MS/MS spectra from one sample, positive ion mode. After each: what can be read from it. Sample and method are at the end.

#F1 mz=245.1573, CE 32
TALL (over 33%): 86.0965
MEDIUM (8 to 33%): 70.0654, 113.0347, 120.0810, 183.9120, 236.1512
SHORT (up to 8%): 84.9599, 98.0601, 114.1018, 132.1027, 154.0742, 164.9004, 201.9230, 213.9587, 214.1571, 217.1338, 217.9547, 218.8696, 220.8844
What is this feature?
Small ions: 86.0965 C5H12N+. Possible markers: 86.0965 (leucine or isoleucine immonium). The spectrum may be mixed. Observed at 390 s.

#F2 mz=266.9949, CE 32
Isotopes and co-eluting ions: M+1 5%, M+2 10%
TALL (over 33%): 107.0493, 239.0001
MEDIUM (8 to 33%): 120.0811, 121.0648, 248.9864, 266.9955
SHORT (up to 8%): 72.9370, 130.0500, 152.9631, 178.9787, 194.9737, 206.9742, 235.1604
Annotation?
Losses from the precursor: CO to 239.0001. Observed at 394 s.

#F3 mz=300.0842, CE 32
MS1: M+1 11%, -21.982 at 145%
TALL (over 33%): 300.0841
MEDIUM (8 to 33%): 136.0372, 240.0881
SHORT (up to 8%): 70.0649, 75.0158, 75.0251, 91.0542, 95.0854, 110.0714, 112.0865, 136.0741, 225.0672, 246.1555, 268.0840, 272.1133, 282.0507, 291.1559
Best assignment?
Likely formula C14H15NO5 ([M+Na]+, ion C14H15NNaO5+). Another ion of the same compound would help confirm this. Observed at 409 s.
Annotated peaks: 300.0841: C14H15NNaO5+ precursor | 136.0741: C6H11NNaO+ | 136.0372: C5H7NNaO2+ | 95.0854: C7H11+ | 91.0542: C7H7+ | 70.0649: C4H8N+

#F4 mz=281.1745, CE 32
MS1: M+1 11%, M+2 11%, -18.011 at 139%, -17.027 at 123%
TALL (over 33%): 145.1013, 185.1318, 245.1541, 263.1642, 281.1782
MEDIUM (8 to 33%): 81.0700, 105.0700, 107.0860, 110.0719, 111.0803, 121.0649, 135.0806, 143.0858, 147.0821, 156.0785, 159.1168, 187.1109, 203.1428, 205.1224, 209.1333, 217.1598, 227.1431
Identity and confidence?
Likely formula C16H24O4 ([M+H]+, ion C16H25O4+). Observed at 411 s.
Structure candidates for C16H24O4 [M+H]+, most likely first: CC1CCCC=CC2CC(O)CC2C(O)C=CC(=O)O1, p=14% | CC(=O)C=CC1CCC(=O)C1CCCCCCC(=O)O, p=5% | something else, p=81%
Annotated peaks: 281.1782: C16H25O4+ precursor | 263.1642: C16H23O3+ loss of H2O | 245.1541: C16H21O2+ loss of 2 H2O | 227.1431: C16H19O+ loss of 3 H2O | 217.1598: C15H21O+ loss of CH2O2 + H2O | 209.1333: C16H17+ loss of H8O4 | 205.1224: C13H17O2+ loss of C3H8O2 | 203.1428: C14H19O+ loss of C2H6O3 | 185.1318: C14H17+ loss of C2H8O4 | 159.1168: C12H15+ | 145.1013: C11H13+ | 143.0858: C11H11+ | 135.0806: C9H11O+ | 121.0649: C8H9O+ | 111.0803: C7H11O+ | 107.0860: C8H11+ | 105.0700: C8H9+ | 81.0700: C6H9+

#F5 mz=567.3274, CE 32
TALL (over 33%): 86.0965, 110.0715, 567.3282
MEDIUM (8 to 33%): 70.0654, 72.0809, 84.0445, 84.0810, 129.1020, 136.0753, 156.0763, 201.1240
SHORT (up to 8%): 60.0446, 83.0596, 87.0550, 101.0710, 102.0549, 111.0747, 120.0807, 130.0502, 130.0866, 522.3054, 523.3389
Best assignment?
Small ions: 156.0763 C6H10N3O2+, 130.0866 C6H12NO2+, 130.0502 C5H8NO3+, 129.1020 C6H13N2O+, 120.0807 C8H10N+, 110.0715 C5H8N3+, 102.0549 C4H8NO2+, 101.0710 C4H9N2O+, 87.0550 C3H7N2O+, 86.0965 C5H12N+, 84.0810 C5H10N+, 84.0445 C4H6NO+, 72.0809 C4H10N+, 70.0654 C4H8N+, 60.0446 C2H6NO+. Possible markers: 110.0715 (histidine immonium), 86.0965 (leucine or isoleucine immonium), 84.0810 (lysine or pipecolate immonium). The spectrum may be mixed. Observed at 407 s.

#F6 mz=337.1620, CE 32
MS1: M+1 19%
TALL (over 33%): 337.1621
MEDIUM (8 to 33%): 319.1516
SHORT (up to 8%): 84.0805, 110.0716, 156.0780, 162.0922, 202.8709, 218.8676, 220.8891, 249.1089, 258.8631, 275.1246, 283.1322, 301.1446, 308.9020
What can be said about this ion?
Likely formula C16H26O6 ([M+Na]+, ion C16H26NaO6+). Observed at 396 s.
Annotated peaks: 337.1621: C16H26NaO6+ precursor | 319.1516: C16H24NaO5+ loss of H2O

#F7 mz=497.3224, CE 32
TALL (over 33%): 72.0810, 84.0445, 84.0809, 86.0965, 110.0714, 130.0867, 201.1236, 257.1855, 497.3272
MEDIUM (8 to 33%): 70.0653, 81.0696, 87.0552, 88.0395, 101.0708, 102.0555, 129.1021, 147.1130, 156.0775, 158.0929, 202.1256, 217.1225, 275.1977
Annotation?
Small ions: 158.0929 C6H12N3O2+, 147.1130 C6H15N2O2+, 130.0867 C6H12NO2+, 129.1021 C6H13N2O+, 110.0714 C5H8N3+, 102.0555 C4H8NO2+, 101.0708 C4H9N2O+, 88.0395 C3H6NO2+, 87.0552 C3H7N2O+, 86.0965 C5H12N+, 84.0809 C5H10N+, 84.0445 C4H6NO+, 81.0696 C6H9+, 72.0810 C4H10N+, 70.0653 C4H8N+. Possible markers: 110.0714 (histidine immonium), 86.0965 (leucine or isoleucine immonium), 84.0809 (lysine or pipecolate immonium). The spectrum may be mixed. Observed at 401 s.

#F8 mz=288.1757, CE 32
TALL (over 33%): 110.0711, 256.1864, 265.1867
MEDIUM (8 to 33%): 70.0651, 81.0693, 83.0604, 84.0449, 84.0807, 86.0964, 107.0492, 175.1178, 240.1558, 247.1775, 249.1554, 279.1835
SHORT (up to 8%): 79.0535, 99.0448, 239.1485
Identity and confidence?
Small ions: 110.0711 C5H8N3+, 86.0964 C5H12N+, 84.0807 C5H10N+, 84.0449 C4H6NO+, 83.0604 C4H7N2+, 70.0651 C4H8N+. Possible markers: 110.0711 (histidine immonium), 84.0807 (lysine or pipecolate immonium), 70.0651 (proline immonium). The spectrum may be mixed. Observed at 404 s.

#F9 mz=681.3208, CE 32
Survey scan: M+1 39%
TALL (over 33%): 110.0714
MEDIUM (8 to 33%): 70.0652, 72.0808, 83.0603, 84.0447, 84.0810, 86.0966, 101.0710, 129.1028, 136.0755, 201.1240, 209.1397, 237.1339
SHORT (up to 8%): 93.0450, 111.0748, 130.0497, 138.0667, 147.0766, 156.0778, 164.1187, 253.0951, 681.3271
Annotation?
Small ions: 164.1187 C9H14N3+, 147.0766 C5H11N2O3+, 136.0755 C8H10NO+, 129.1028 C6H13N2O+, 110.0714 C5H8N3+, 101.0710 C4H9N2O+, 86.0966 C5H12N+, 84.0810 C5H10N+, 84.0447 C4H6NO+, 83.0603 C4H7N2+, 72.0808 C4H10N+, 70.0652 C4H8N+. Possible markers: 110.0714 (histidine immonium), 86.0966 (leucine or isoleucine immonium), 84.0810 (lysine or pipecolate immonium). Observed at 413 s.

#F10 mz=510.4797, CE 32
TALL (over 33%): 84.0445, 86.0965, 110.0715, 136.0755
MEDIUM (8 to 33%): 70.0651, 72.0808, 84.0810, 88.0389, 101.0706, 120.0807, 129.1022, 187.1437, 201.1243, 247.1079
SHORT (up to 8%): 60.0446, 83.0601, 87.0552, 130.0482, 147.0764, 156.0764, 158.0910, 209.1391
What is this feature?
Small ions: 156.0764 C6H10N3O2+, 147.0764 C5H11N2O3+, 136.0755 C8H10NO+, 129.1022 C6H13N2O+, 120.0807 C8H10N+, 110.0715 C5H8N3+, 101.0706 C4H9N2O+, 88.0389 C3H6NO2+, 87.0552 C3H7N2O+, 86.0965 C5H12N+, 84.0810 C5H10N+, 84.0445 C4H6NO+, 83.0601 C4H7N2+, 72.0808 C4H10N+, 70.0651 C4H8N+, 60.0446 C2H6NO+. Possible markers: 136.0755 (tyrosine immonium), 110.0715 (histidine immonium), 86.0965 (leucine or isoleucine immonium). The spectrum may be mixed. Observed at 385 s.

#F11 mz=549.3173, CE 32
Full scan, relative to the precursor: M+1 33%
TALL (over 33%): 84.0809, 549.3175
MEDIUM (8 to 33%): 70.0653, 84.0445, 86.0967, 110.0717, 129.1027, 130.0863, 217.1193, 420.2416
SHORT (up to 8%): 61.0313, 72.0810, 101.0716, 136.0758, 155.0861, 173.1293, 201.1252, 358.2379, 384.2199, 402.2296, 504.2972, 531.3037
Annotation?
Small ions: 173.1293 C8H17N2O2+, 155.0861 C12H11+, 136.0758 C8H10NO+, 130.0863 C6H12NO2+, 129.1027 C6H13N2O+, 110.0717 C5H8N3+, 101.0716 C4H9N2O+, 86.0967 C5H12N+, 84.0809 C5H10N+, 84.0445 C4H6NO+, 72.0810 C4H10N+, 70.0653 C4H8N+. Possible markers: 110.0717 (histidine immonium), 86.0967 (leucine or isoleucine immonium), 84.0809 (lysine or pipecolate immonium). Observed at 390 s.

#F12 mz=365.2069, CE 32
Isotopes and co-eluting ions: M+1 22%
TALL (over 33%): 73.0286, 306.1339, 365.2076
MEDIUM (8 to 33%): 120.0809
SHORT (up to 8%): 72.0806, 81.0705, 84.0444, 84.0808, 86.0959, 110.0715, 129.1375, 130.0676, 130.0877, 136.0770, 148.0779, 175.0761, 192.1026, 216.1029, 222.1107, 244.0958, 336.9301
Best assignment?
Losses from the precursor: C3H9N to 306.1339. Candidate ion formulas, none certain: C19H29N2O5+ 0.79. If right, neutral C19H28N2O5, [M+H]+. Assuming C19H29N2O5+: fragment formulas: 306.1339 C16H20NO5+, 216.1029 C13H14NO2+, 192.1026 C11H14NO2+, 175.0761 C11H11O2+, 120.0809 C8H10N+, 86.0959 C5H12N+, 84.0808 C5H10N+, 84.0444 C4H6NO+, 73.0286 C3H5O2+, 72.0806 C4H10N+. Observed at 392 s.

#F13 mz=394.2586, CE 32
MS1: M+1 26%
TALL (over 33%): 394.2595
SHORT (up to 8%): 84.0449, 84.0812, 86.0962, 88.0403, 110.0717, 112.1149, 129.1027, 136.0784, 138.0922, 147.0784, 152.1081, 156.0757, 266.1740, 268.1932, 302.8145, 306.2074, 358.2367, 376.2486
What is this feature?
Tentative composition C22H36NO5+. Observed at 392 s.
Annotated peaks: 394.2595: C22H36NO5+ precursor | 376.2486: C22H34NO4+ loss of H2O | 358.2367: C22H32NO3+ loss of 2 H2O | 306.2074: C18H28NO3+ loss of C4H8O2 | 152.1081: C9H14NO+ | 138.0922: C8H12NO+ | 88.0403: C3H6NO2+ | 86.0962: C5H12N+ | 84.0812: C5H10N+ | 84.0449: C4H6NO+

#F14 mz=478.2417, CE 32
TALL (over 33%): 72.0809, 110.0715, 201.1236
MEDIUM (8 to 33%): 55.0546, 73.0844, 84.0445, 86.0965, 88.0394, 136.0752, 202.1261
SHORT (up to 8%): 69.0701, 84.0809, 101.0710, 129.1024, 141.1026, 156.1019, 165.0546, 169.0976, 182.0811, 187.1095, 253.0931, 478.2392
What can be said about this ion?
Small ions: 156.1019 C8H14NO2+, 141.1026 C7H13N2O+, 110.0715 C5H8N3+, 88.0394 C3H6NO2+, 86.0965 C5H12N+, 84.0809 C5H10N+, 84.0445 C4H6NO+, 72.0809 C4H10N+, 55.0546 C4H7+. Possible markers: 110.0715 (histidine immonium), 86.0965 (leucine or isoleucine immonium), 84.0445 (glutamate or glutamine fragment). The spectrum may be mixed. Observed at 391 s.

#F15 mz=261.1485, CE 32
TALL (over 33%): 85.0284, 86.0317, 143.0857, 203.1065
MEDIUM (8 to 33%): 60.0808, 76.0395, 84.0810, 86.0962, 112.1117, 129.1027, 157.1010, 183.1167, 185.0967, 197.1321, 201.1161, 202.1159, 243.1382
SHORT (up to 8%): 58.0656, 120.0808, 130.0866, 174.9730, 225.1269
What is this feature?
Small ions: 157.1010 C12H13+, 143.0857 C11H11+, 129.1027 C6H13N2O+, 112.1117 C7H14N+, 86.0962 C5H12N+, 85.0284 C4H5O2+, 84.0810 C5H10N+, 60.0808 C3H10N+, 58.0656 C3H8N+. Possible markers: 85.0284 (the acylcarnitine marker), 84.0810 (lysine or pipecolate immonium). The spectrum may be mixed. Observed at 404 s.

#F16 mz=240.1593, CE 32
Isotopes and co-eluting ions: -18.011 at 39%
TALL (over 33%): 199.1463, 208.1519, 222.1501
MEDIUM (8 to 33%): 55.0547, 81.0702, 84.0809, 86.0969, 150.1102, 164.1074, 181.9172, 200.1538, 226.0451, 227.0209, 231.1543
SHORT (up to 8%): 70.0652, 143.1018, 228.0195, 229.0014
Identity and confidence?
Tentative composition C13H22NO3+. Much of the strong signal is not assigned to this ion. Observed at 413 s.

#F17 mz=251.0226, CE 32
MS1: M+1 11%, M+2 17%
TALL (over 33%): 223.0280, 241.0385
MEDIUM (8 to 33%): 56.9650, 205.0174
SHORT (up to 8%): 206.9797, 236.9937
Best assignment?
Reads as metal adduct ion. Observed at 393 s.

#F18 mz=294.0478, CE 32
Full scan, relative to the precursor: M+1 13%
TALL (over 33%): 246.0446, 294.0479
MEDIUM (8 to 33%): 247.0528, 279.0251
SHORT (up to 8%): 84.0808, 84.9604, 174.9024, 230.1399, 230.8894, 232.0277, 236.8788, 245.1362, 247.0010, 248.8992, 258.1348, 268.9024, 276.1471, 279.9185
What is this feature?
Losses from the precursor: CH4S to 246.0446. Small ions: 84.0808 C5H10N+. Observed at 403 s.

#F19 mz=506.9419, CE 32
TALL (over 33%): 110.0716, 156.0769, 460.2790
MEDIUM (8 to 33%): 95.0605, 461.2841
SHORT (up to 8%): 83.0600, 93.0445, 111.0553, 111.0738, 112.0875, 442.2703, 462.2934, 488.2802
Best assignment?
Small ions: 156.0769 C6H10N3O2+, 110.0716 C5H8N3+, 95.0605 C5H7N2+, 83.0600 C4H7N2+. Possible markers: 110.0716 (histidine immonium). The spectrum may be mixed. Observed at 411 s.

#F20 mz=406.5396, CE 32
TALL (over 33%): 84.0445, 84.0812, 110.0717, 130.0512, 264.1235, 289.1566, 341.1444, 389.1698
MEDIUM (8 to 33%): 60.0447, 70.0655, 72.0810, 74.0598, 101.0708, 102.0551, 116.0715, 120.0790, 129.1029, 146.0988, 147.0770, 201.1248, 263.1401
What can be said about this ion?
Small ions: 147.0770 C5H11N2O3+, 129.1029 C6H13N2O+, 110.0717 C5H8N3+, 102.0551 C4H8NO2+, 101.0708 C4H9N2O+, 84.0812 C5H10N+, 84.0445 C4H6NO+, 74.0598 C3H8NO+, 72.0810 C4H10N+, 70.0655 C4H8N+, 60.0447 C2H6NO+. Possible markers: 110.0717 (histidine immonium), 84.0812 (lysine or pipecolate immonium), 84.0445 (glutamate or glutamine fragment). The spectrum may be mixed. Observed at 399 s.

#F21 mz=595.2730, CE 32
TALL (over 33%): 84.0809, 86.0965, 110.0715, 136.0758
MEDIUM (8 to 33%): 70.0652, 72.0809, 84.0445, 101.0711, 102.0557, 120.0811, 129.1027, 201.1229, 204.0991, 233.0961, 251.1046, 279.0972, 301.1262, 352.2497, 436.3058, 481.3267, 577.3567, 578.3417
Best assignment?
Small ions: 136.0758 C8H10NO+, 129.1027 C6H13N2O+, 120.0811 C8H10N+, 110.0715 C5H8N3+, 101.0711 C4H9N2O+, 86.0965 C5H12N+, 84.0809 C5H10N+, 84.0445 C4H6NO+, 72.0809 C4H10N+, 70.0652 C4H8N+. Possible markers: 136.0758 (tyrosine immonium), 110.0715 (histidine immonium), 86.0965 (leucine or isoleucine immonium). The spectrum may be mixed. Observed at 386 s.

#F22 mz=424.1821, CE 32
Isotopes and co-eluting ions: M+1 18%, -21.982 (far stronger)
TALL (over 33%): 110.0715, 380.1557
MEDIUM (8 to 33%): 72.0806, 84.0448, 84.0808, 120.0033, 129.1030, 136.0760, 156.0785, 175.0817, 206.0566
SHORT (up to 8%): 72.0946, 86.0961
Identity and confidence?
Small ions: 136.0760 C8H10NO+, 110.0715 C5H8N3+, 86.0961 C5H12N+, 84.0808 C5H10N+, 84.0448 C4H6NO+, 72.0806 C4H10N+. Possible markers: 110.0715 (histidine immonium), 84.0808 (lysine or pipecolate immonium). Observed at 408 s.

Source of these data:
Organism: Homo sapiens
Acquired on: Thermo Q Exactive HF-X Orbitrap
Sample: birth outcome: Not-live birth; clinical group: low semen quality; material: seminal plasma; chromatography: Reversed phase; Acquity UPLC HSS T3 C18 (100 x 2.1mm, 1.8um); seminal quality: LSQ
Data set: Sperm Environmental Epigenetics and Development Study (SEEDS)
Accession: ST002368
